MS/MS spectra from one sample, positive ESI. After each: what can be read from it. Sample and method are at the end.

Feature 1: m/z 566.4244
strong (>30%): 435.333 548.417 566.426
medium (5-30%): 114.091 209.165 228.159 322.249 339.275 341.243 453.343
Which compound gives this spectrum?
[M+H]+ of C30H55N5O5; best candidate, uncertain: O=C1CCCCCNC(=O)CCCCCNC(=O)CCCCCNC(=O)CCCCCNC(=O)CCCCCN1. RT = 221 s.
Peaks: 114.091 C6H12NO+ | 209.165 C12H21N2O+ | 228.159 C12H22NO3+ | 322.249 C18H32N3O2+ | 339.275 C18H35N4O2+ | 341.243 C18H33N2O4+ | 435.333 C24H43N4O3+ | 453.343 C24H45N4O4+ | 548.417 C30H54N5O4+ loss of H2O | 566.426 C30H56N5O5+ precursor
Possible structures for C30H55N5O5 [M+H]+ (probability): O=C1CCCCCNC(=O)CCCCCNC(=O)CCCCCNC(=O)CCCCCNC(=O)CCCCCN1: 0.58 | something else: 0.42

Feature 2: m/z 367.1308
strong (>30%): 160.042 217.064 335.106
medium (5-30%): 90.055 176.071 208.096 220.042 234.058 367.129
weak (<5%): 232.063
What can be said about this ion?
Likely COC(=O)C(NC(=O)Cc1ccccc1)C1NC(C(=O)O)C(C)(C)S1 (C17H22N2O5S, [M+H]+). Likely class: Carboxylic acids and derivatives. RT = 225 s.
Peaks: 90.055 C3H8NO2+ | 160.042 C6H10NO2S+ (*C1NC(C(=O)O)C(C)(C)S1) | 176.071 C10H10NO2+ | 208.096 C11H14NO3+ (*C(NC(=O)Cc1ccccc1)C(=O)OC) | 220.042 C11H10NO2S+ | 234.058 C12H12NO2S+ | 335.106 C16H19N2O4S+ loss of CH4O | 367.129 C17H23N2O5S+ precursor
Possible structures for C17H22N2O5S [M+H]+ (probability): COC(=O)C(NC(=O)Cc1ccccc1)C1NC(C(=O)O)C(C)(C)S1: 0.72 | something else: 0.28

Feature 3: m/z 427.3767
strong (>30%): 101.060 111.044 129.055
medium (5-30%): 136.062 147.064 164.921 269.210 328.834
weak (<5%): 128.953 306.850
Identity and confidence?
Ion C26H51O4+, likely [M+H]+ of C26H50O4; structure open. Likely class: Fatty Acyls. RT = 229 s.
Peaks: 101.060 C5H9O2+ | 111.044 C6H7O2+ | 129.055 C6H9O3+ | 147.064 C6H11O4+ | 269.210 C16H29O3+
Possible structures for C26H50O4 [M+H]+ (probability): bis(8-methylnonyl) hexanedioate, CC(C)CCCCCCCOC(=O)CCCCC(=O)OCCCCCCCC(C)C: 0.21 | didecyl hexanedioate, CCCCCCCCCCOC(=O)CCCCC(=O)OCCCCCCCCCC: 0.08 | bis(5-methyl-2-propan-2-ylhexyl) hexanedioate, CC(C)CCC(COC(=O)CCCCC(=O)OCC(CCC(C)C)C(C)C)C(C)C: 0.03 | something else: 0.68

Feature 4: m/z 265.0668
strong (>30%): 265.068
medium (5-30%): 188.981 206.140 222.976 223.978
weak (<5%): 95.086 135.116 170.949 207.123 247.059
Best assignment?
Small ions: 95.086 C7H11+. RT = 240 s

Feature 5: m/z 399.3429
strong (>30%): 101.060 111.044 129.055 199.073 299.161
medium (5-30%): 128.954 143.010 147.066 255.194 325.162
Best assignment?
Small ions: 129.055 C6H9O3+, 111.044 C6H7O2+, 101.060 C5H9O2+. RT = 241 s

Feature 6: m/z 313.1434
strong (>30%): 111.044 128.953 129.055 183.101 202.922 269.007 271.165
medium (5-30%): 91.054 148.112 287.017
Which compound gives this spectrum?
Best ion formula, uncertain: C19H21O4+. This spectrum alone may not be enough to confirm it. RT = 245 s

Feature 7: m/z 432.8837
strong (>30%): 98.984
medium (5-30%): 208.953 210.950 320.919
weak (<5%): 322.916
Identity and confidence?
Likely inorganic or metal-containing ion. RT = 262 s

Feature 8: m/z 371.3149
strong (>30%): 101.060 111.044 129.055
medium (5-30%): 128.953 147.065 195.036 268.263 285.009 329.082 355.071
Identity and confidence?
Ion C22H43O4+, likely [M+H]+ of C22H42O4; structure open. Likely class: Fatty Acyls. RT = 273 s.
Peaks: 101.060 C5H9O2+ | 111.044 C6H7O2+ | 129.055 C6H9O3+ | 147.065 C6H11O4+
Possible structures for C22H42O4 [M+H]+ (probability): Di(2-ethylhexyl) adipate, CCCCC(CC)COC(=O)CCCCC(=O)OCC(CC)CCCC: 0.30 | Dioctyl adipate, CCCCCCCCOC(=O)CCCCC(=O)OCCCCCCCC: 0.07 | something else: 0.63

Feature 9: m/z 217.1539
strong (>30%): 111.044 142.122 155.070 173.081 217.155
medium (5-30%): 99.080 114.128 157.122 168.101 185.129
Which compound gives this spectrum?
Best ion formula, uncertain: C10H21N2O3+. RT = 283 s

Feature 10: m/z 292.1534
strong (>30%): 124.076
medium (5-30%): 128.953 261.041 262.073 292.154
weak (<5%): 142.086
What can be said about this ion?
Formula candidates: C16H22NO4+ (43% of fragment height). RT = 285 s

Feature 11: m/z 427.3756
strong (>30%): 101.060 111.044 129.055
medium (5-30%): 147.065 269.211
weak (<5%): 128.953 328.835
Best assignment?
Ion C26H51O4+, likely [M+H]+ of C26H50O4; structure open. A better scan would help confirm this. RT = 296 s.
Peaks: 101.060 C5H9O2+ | 111.044 C6H7O2+ | 129.055 C6H9O3+ | 147.065 C6H11O4+ | 269.211 C16H29O3+
Possible structures for C26H50O4 [M+H]+ (probability): bis(8-methylnonyl) hexanedioate, CC(C)CCCCCCCOC(=O)CCCCC(=O)OCCCCCCCC(C)C: 0.15 | didecyl hexanedioate, CCCCCCCCCCOC(=O)CCCCC(=O)OCCCCCCCCCC: 0.06 | something else: 0.79

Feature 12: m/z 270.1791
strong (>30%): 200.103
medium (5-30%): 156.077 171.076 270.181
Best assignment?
Small ions: 171.076 C7H11N2O3+, 156.077 C6H10N3O2+. RT = 301 s

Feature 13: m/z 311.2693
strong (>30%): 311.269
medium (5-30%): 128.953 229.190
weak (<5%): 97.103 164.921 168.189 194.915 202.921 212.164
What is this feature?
Composition C18H35N2O2+; not identified further. A better scan would help confirm this. RT = 302 s

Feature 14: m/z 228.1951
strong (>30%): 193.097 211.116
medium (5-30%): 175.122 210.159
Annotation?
Best ion formula, uncertain: C13H26NO2+. A better scan would help confirm this. Some main peaks are unassigned, so the spectrum may be mixed. RT = 306 s

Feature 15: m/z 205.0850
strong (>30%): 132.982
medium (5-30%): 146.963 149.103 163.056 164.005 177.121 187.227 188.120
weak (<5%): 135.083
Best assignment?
Best ion formula, uncertain: C12H13O3+. A better scan would help confirm this. Some main peaks are unassigned, so the spectrum may be mixed. RT = 318 s

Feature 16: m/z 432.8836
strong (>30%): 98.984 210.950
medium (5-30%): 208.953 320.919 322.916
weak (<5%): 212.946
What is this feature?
Likely inorganic or metal-containing ion. RT = 325 s

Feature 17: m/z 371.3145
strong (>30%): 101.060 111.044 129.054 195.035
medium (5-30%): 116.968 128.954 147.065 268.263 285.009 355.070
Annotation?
Tentatively Di(2-ethylhexyl) adipate, CCCCC(CC)COC(=O)CCCCC(=O)OCC(CC)CCCC or a related isomer (C22H42O4, [M+H]+). Likely class: Fatty Acyls. RT = 339 s.
Peaks: 101.060 C5H9O2+ | 111.044 C6H7O2+ | 129.054 C6H9O3+ | 147.065 C6H11O4+
Possible structures for C22H42O4 [M+H]+ (probability): Di(2-ethylhexyl) adipate, CCCCC(CC)COC(=O)CCCCC(=O)OCC(CC)CCCC: 0.38 | Dioctyl adipate, CCCCCCCCOC(=O)CCCCC(=O)OCCCCCCCC: 0.05 | something else: 0.57

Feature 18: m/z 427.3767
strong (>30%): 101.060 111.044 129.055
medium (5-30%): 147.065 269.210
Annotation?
Ion C26H51O4+, likely [M+H]+ of C26H50O4; structure open. Likely class: Fatty Acyls. RT = 363 s.
Peaks: 101.060 C5H9O2+ | 111.044 C6H7O2+ | 129.055 C6H9O3+ | 147.065 C6H11O4+ | 269.210 C16H29O3+
Possible structures for C26H50O4 [M+H]+ (probability): bis(8-methylnonyl) hexanedioate, CC(C)CCCCCCCOC(=O)CCCCC(=O)OCCCCCCCC(C)C: 0.21 | didecyl hexanedioate, CCCCCCCCCCOC(=O)CCCCC(=O)OCCCCCCCCCC: 0.08 | bis(5-methyl-2-propan-2-ylhexyl) hexanedioate, CC(C)CCC(COC(=O)CCCCC(=O)OCC(CCC(C)C)C(C)C)C(C)C: 0.03 | something else: 0.68

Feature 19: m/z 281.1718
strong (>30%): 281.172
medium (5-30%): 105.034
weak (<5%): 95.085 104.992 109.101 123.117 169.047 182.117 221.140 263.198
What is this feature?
Small ions: 123.117 C9H15+, 109.101 C8H13+, 95.085 C7H11+. RT = 387 s

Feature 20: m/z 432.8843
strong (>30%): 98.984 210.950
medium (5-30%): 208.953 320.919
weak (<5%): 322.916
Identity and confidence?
Likely inorganic or metal-containing ion. RT = 389 s

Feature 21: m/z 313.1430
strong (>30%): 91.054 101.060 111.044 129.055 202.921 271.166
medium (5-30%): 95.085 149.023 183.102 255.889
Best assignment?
Ion C19H21O4+, likely [M+H]+ of C19H20O4; structure open. A better scan would help confirm this. RT = 393 s.
Peaks: 91.054 C7H7+ | 95.085 C7H11+ | 101.060 C5H9O2+ | 111.044 C6H7O2+ | 129.055 C6H9O3+ | 149.023 C8H5O3+ | 183.102 C10H15O3+

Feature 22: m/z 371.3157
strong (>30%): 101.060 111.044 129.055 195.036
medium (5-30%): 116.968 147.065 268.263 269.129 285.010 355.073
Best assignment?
Tentatively Di(2-ethylhexyl) adipate, CCCCC(CC)COC(=O)CCCCC(=O)OCC(CC)CCCC or a related isomer (C22H42O4, [M+H]+). Likely class: Fatty Acyls. RT = 407 s.
Peaks: 101.060 C5H9O2+ | 111.044 C6H7O2+ | 129.055 C6H9O3+ | 147.065 C6H11O4+
Possible structures for C22H42O4 [M+H]+ (probability): Di(2-ethylhexyl) adipate, CCCCC(CC)COC(=O)CCCCC(=O)OCC(CC)CCCC: 0.38 | Dioctyl adipate, CCCCCCCCOC(=O)CCCCC(=O)OCCCCCCCC: 0.05 | something else: 0.57

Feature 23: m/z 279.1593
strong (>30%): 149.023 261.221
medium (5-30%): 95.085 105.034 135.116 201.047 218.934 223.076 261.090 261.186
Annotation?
Ion C16H23O4+, likely [M+H]+ of C16H22O4; structure open. RT = 408 s

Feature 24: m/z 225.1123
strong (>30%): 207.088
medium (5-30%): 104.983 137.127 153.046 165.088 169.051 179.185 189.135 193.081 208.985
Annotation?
Best ion formula, uncertain: C12H17O4+. This spectrum alone may not be enough to confirm it. Some main peaks are unassigned, so the spectrum may be mixed. RT = 413 s

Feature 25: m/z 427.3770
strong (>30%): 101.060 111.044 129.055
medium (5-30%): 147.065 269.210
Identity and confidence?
Ion C26H51O4+, likely [M+H]+ of C26H50O4; structure open. Likely class: Fatty Acyls. RT = 432 s.
Peaks: 101.060 C5H9O2+ | 111.044 C6H7O2+ | 129.055 C6H9O3+ | 147.065 C6H11O4+ | 269.210 C16H29O3+
Possible structures for C26H50O4 [M+H]+ (probability): bis(8-methylnonyl) hexanedioate, CC(C)CCCCCCCOC(=O)CCCCC(=O)OCCCCCCCC(C)C: 0.21 | didecyl hexanedioate, CCCCCCCCCCOC(=O)CCCCC(=O)OCCCCCCCCCC: 0.08 | bis(5-methyl-2-propan-2-ylhexyl) hexanedioate, CC(C)CCC(COC(=O)CCCCC(=O)OCC(CCC(C)C)C(C)C)C(C)C: 0.03 | something else: 0.68

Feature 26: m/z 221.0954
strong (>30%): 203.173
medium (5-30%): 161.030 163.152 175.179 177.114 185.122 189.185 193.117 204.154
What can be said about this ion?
Best ion formula, uncertain: C16H13O+. A better scan would help confirm this. Some main peaks are unassigned, so the spectrum may be mixed. RT = 437 s

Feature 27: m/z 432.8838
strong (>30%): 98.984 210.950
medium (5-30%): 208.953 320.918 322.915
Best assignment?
Likely inorganic or metal-containing ion. RT = 447 s

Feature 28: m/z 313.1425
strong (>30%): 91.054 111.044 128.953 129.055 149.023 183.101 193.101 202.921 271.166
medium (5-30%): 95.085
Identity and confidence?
Ion C19H21O4+, likely [M+H]+ of C19H20O4; structure open. RT = 449 s.
Peaks: 91.054 C7H7+ | 95.085 C7H11+ | 111.044 C6H7O2+ | 129.055 C6H9O3+ | 149.023 C8H5O3+ | 183.101 C10H15O3+ | 193.101 C15H13+

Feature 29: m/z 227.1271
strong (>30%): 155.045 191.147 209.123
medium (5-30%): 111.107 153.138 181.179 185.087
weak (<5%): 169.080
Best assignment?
Best ion formula, uncertain: C12H19O4+. A better scan would help confirm this. Some main peaks are unassigned, so the spectrum may be mixed. RT = 471 s

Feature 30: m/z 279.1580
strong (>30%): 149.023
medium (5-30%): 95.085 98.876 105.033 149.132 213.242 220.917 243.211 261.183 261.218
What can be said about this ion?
Ion C16H23O4+, likely [M+H]+ of C16H22O4; structure open. Likely class: Benzene and substituted derivatives. A better scan would help confirm this. RT = 476 s.
Peaks: 95.085 C7H11+ | 105.033 C7H5O+ | 149.023 C8H5O3+ | 149.132 C11H17+
Possible structures for C16H22O4 [M+H]+ (probability): Dibutyl phthalate, CCCCOC(=O)c1ccccc1C(=O)OCCCC: 0.07 | Diisobutyl phthalate, CC(C)COC(=O)c1ccccc1C(=O)OCC(C)C: 0.03 | something else: 0.90

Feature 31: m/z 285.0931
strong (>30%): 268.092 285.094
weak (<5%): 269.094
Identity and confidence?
Formula candidates: C11H18NaO7+ (73% of fragment height); C17H17O2S+ (67% of fragment height). RT = 477 s

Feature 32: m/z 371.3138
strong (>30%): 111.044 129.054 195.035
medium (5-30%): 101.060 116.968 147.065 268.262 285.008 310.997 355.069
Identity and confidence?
Composition C22H43O4+; not identified further. Likely class: Fatty Acyls. RT = 479 s.
Peaks: 101.060 C5H9O2+ | 111.044 C6H7O2+ | 129.054 C6H9O3+ | 147.065 C6H11O4+

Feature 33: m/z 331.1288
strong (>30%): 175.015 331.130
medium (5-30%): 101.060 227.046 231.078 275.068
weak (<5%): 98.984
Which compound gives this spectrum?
Best ion formula, uncertain: C15H24O6P+. RT = 502 s.
Peaks: 98.984 H4O4P+ | 101.060 C5H9O2+ | 175.015 C6H8O4P+ | 227.046 C10H12O4P+ | 231.078 C10H16O4P+ | 275.068 C11H16O6P+ loss of C4H8 | 331.130 C15H24O6P+ precursor
Possible structures for C15H23O6P [M+H]+ (probability): CCCCOP(=O)(OCC1(CO)COC1)Oc1ccccc1 (in silico): 0.15 | something else: 0.85

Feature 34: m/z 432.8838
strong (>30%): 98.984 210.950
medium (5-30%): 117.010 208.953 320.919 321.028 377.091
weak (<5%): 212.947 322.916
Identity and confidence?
Likely inorganic or metal-containing ion. RT = 515 s

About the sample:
Species: Homo sapiens
MS platform: LTQ Orbitrap Velos
Time: 48 h
Strain: Calu-3
Material: cultured lung cells, lipid extract
Treatment: pandemic H1N1 influenza virus (Cal04)
Extract: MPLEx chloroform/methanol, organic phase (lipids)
Method: lipidomics LC-MS/MS, positive mode, C18 column, LTQ Orbitrap Velos
Data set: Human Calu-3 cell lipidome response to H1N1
